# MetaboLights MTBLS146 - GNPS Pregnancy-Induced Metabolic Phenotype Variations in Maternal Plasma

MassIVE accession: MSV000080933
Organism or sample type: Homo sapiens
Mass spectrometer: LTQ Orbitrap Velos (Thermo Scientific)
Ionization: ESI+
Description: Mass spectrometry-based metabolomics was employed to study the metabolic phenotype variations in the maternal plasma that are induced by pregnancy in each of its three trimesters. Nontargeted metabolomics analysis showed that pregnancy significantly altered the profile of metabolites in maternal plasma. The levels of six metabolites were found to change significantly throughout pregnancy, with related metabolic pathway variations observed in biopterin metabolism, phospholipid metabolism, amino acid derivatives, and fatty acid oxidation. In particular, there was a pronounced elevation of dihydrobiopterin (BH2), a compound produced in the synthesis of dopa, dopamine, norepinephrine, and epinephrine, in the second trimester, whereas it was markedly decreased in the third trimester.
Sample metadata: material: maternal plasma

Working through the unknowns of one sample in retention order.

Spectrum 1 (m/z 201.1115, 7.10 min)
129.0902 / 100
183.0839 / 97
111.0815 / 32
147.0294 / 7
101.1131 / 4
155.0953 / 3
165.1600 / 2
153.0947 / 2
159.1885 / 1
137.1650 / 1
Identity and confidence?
Ion formula probably C10H17O4+. A better scan would help confirm this.
Peak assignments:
  129.0902 C7H13O2+ (C3H4O2 lost)
  111.0815 C7H11O+ (C3H6O3 lost)

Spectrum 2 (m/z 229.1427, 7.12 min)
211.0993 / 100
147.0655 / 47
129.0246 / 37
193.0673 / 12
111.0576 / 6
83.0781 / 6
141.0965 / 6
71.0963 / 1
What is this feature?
The ion is C12H21O4+. A better scan would help confirm this. Some main peaks are unassigned, so the spectrum may be mixed.

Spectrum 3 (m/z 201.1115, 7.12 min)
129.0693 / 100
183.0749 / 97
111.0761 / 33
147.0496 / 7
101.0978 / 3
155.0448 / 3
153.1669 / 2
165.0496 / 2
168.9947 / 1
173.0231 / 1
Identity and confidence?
Ion formula probably C10H17O4+. A better scan would help confirm this. Some main peaks are unassigned, so the spectrum may be mixed.
